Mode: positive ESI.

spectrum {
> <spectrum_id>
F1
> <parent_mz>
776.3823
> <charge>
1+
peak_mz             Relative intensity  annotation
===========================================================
427.161             18
400.198             34
399.167             15                  C20H23N4O5+
343.140             78                  C17H19N4O4+
326.111             18
325.127             23                  C16H21O7+
315.144             40
308.102             18                  C17H14N3O3+
301.129             58                  C15H17N4O3+
297.134             44
284.102             23                  C15H14N3O3+
273.134             62                  C14H17N4O2+
258.113             52                  C15H16NO3+
240.101             16                  C15H14NO2+
215.139             100                 C10H19N2O3+
174.091             23                  C11H12NO+
159.092             28                  C10H11N2+
156.081             17                  C11H10N+
142.061             27                  C5H8N3O2+
130.065             54                  C9H8N+
72.081              38                  C4H10N+
70.065              34                  C4H8N+
}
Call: Ion formula probably C36H54N7O12+. Eluted at 219 s.

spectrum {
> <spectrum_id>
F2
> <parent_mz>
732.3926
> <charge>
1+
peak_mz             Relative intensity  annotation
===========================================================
573.303             25                  C28H41N6O7+
502.267             22
488.213             14                  C23H30N5O7+
484.256             11                  C25H34N5O5+
460.219             11
431.192             17
417.176             36
387.201             5                   C19H31O8+
360.155             59                  C18H22N3O5+
320.124             25                  C15H18N3O5+
316.166             6                   C17H22N3O3+
298.154             5
245.128             25                  C14H17N2O2+
237.159             16                  C13H21N2O2+
217.133             37                  C13H17N2O+
209.165             17                  C12H21N2O+
169.097             76                  C8H13N2O2+
143.118             10                  C7H15N2O+
141.102             72                  C7H13N2O+
120.081             52                  C8H10N+
86.096              30                  C5H12N+
70.065              100                 C4H8N+
}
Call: Tentatively CCC(C)C(NC(=O)CNC(=O)C(CC(=O)O)NC(=O)C(Cc1ccccc1)NC(=O)C1CCCN1C(=O)C(C)N)C(=O)NC(CC(C)C)C(=O)O or a related isomer (C35H53N7O10, [M+H]+). Likely class: Polypeptides. Eluted at 231 s.
Candidates for C35H53N7O10 [M+H]+, with the chance of each: CCC(C)C(NC(=O)CNC(=O)C(CC(=O)O)NC(=O)C(Cc1ccccc1)NC(=O)C1CCCN1C(=O)C(C)N)C(=O)NC(CC(C)C)C(=O)O 0.23 | none of these 0.77

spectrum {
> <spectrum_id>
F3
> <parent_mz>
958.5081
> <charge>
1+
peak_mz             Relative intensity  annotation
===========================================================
470.261             5
443.249             21
403.182             12
385.171             28
384.212             6                   C18H30N3O6+
367.161             9
326.170             42                  C15H24N3O5+
316.150             19                  C13H22N3O6+
298.176             9                   C14H24N3O4+
298.139             13                  C13H20N3O5+
270.145             5                   C12H20N3O4+
269.186             9                   C14H25N2O3+
241.191             12                  C13H25N2O2+
231.170             17                  C11H23N2O3+
229.118             11                  C10H17N2O4+
213.087             100                 C9H13N2O4+
203.066             13                  C7H11N2O5+
201.123             48                  C9H17N2O3+
185.092             10                  C8H13N2O3+
173.128             41                  C8H17N2O2+
86.096              33                  C5H12N+
70.065              19                  C4H8N+
}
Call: Ion formula probably C42H72N9O16+. Eluted at 225 s.

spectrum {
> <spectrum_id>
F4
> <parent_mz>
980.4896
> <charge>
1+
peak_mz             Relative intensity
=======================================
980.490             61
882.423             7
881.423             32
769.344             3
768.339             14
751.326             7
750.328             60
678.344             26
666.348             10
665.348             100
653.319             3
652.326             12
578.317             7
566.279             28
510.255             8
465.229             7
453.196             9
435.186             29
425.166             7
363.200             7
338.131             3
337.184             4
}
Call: Ion formula probably C42H71N9NaO16+. Eluted at 226 s.

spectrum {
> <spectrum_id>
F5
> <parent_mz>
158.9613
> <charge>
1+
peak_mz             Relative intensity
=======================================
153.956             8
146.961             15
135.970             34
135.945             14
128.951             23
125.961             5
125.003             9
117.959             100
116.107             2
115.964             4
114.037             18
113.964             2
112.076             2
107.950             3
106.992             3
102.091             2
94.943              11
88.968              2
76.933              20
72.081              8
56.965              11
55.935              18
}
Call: Likely inorganic or metal-containing ion. Eluted at 226 s.

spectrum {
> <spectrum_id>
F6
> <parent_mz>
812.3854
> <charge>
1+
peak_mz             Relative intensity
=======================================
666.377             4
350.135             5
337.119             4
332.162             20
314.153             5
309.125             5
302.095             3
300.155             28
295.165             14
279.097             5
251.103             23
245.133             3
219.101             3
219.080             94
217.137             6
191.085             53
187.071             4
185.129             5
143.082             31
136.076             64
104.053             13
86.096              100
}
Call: Small ions: 143.082 C6H11N2O2+, 136.076 C8H10NO+, 86.096 C5H12N+. Formula: undetermined. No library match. Eluted at 224 s.

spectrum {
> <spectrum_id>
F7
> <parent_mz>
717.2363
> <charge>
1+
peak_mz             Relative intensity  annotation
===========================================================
381.161             4
335.151             3
334.119             4
333.091             23
324.138             40
307.109             24
306.123             16
279.114             12
278.131             6
265.712             3
259.071             5
201.066             24
191.084             25                  C7H15N2O2S+
175.087             16                  C10H11N2O+
174.058             50                  C7H12NO2S+
163.088             3
160.043             21                  C6H10NO2S+
151.087             11                  C8H11N2O+
147.092             4
128.052             5                   C6H10NS+
106.065             100                 C7H8N+
86.096              6                   C5H12N+
}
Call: Tentatively CC1(C)SC(CN(C(=O)O)C(=O)C(NC(=O)C(NC(=O)C(N)c2ccccc2)C2NC(C(=O)O)C(C)(C)S2)c2ccccc2)NC1C(=O)O or a related isomer (C32H40N6O9S2, [M+H]+). Likely class: Carboxylic acids and derivatives. Eluted at 227 s.
Candidates for C32H40N6O9S2 [M+H]+, with the chance of each: CC1(C)SC(CN(C(=O)O)C(=O)C(NC(=O)C(NC(=O)C(N)c2ccccc2)C2NC(C(=O)O)C(C)(C)S2)c2ccccc2)NC1C(=O)O 0.40 | CC1(C)SC(C(NC(=O)C(NC(=O)C(NC(=O)C(N)c2ccccc2)C2NC(C(=O)O)C(C)(C)S2)c2ccccc2)C(=O)O)NC1C(=O)O 0.16 | none of these 0.44

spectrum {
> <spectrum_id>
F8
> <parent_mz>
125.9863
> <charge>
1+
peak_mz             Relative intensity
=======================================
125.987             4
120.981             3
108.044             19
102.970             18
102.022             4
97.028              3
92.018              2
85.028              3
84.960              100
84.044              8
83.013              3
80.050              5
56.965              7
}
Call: Likely calcium adduct ion: CaC3H4NO2+. Eluted at 227 s.

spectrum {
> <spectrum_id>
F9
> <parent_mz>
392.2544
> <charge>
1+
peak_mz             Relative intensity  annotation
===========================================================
279.170             2
245.092             6
199.180             39                  C11H23N2O+
159.092             10                  C10H11N2+
149.023             7                   C8H5O3+
130.065             2
86.096              100                 C5H12N+
}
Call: Tentatively Leu-Leu-Phe, CC(C)CC(N)C(=O)NC(CC(C)C)C(=O)NC(Cc1ccccc1)C(=O)O or a related isomer (C21H33N3O4, [M+H]+). Likely class: Polypeptides. Eluted at 222 s.
Candidates for C21H33N3O4 [M+H]+, with the chance of each: Leu-Leu-Phe, CC(C)CC(N)C(=O)NC(CC(C)C)C(=O)NC(Cc1ccccc1)C(=O)O 0.21 | Ile-Leu-Phe, CCC(C)C(N)C(=O)NC(CC(C)C)C(=O)NC(Cc1ccccc1)C(=O)O 0.05 | Leu-Ile-Phe, CCC(C)C(NC(=O)C(N)CC(C)C)C(=O)NC(Cc1ccccc1)C(=O)O 0.05 | Ile-Ile-Phe, CCC(C)C(N)C(=O)NC(C(=O)NC(Cc1ccccc1)C(=O)O)C(C)CC 0.04 | none of these 0.65

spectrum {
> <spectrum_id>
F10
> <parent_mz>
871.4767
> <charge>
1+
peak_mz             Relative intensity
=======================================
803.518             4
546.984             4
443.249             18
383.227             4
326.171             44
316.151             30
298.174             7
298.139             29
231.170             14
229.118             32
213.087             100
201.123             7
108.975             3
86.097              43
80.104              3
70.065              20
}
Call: Small ions: 86.097 C5H12N+, 70.065 C4H8N+. Formula: undetermined. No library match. Eluted at 225 s.

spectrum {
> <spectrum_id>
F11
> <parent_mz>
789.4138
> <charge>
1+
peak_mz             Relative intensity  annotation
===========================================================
573.303             56
530.261             13
502.266             37
499.255             12
488.214             27
460.219             17
431.192             22
417.176             62
360.155             88                  C18H22N3O5+
320.124             24                  C15H18N3O5+
316.165             12                  C17H22N3O3+
286.140             27                  C12H20N3O5+
245.128             36                  C14H17N2O2+
237.160             25                  C13H21N2O2+
217.133             48                  C13H17N2O+
209.165             31                  C12H21N2O+
189.123             12                  C8H17N2O3+
169.097             72                  C8H13N2O2+
141.102             67                  C7H13N2O+
120.081             49                  C8H10N+
86.096              38                  C5H12N+
70.065              100                 C4H8N+
}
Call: Ion formula probably C37H57N8O11+. Eluted at 224 s.

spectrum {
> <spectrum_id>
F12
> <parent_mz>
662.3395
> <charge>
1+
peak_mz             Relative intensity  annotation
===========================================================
420.212             4                   C21H30N3O6+
384.190             4
321.145             11                  C16H21N2O5+
303.132             4
300.170             17                  C17H22N3O2+
292.118             10                  C15H18NO5+
282.160             9                   C17H20N3O+
276.123             2
274.107             4                   C15H16NO4+
258.160             4
258.112             14                  C15H16NO3+
229.097             2
215.139             100                 C10H19N2O3+
201.102             10                  C12H13N2O+
184.075             4
174.091             4                   C11H12NO+
159.092             4
156.081             5                   C11H10N+
144.081             2
130.065             6                   C9H8N+
70.065              33                  C4H8N+
}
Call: Likely formula C32H47N5O10 ([M+H]+, ion C32H48N5O10+). Eluted at 236 s.

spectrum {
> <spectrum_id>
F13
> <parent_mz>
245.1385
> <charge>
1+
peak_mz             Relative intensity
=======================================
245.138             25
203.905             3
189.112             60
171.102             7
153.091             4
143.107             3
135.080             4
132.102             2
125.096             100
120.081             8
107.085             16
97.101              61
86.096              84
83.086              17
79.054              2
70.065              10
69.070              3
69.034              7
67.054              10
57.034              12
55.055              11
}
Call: Precursor loses C6H10O5 to 83.086. Small ions: 171.102 C9H15O3+, 125.096 C8H13O+, 120.081 C8H10N+, 107.085 C8H11+, 97.101 C7H13+, 86.096 C5H12N+, 83.086 C6H11+, 70.065 C4H8N+, 69.034 C4H5O+, 67.054 C5H7+, 57.034 C3H5O+, 55.055 C4H7+. Formula: undetermined. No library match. Eluted at 221 s.

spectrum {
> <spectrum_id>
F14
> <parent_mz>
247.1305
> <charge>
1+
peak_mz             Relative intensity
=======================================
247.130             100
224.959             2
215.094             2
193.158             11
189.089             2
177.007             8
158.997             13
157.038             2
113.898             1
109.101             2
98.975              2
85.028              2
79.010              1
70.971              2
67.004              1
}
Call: Small ions: 109.101 C8H13+, 85.028 C4H5O2+. Formula: undetermined. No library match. Eluted at 225 s.

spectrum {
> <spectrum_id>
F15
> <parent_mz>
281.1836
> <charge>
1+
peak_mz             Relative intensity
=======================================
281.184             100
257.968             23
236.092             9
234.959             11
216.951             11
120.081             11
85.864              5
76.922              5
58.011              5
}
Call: The ion is C13H26N2NaO3+. Another ion of the same compound would help confirm this. Eluted at 220 s.

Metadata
Study organism: Mammalia
Acquired on: Q Exactive
Study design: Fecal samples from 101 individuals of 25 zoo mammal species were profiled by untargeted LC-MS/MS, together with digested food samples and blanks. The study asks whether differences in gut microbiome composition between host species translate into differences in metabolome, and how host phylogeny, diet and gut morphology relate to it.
Run details: extract: 50% methanol; material: in vitro digested food; method: LC-MS/MS, Q Exactive, DDA
Title: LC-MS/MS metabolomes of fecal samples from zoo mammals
Tags: Feces
Accession: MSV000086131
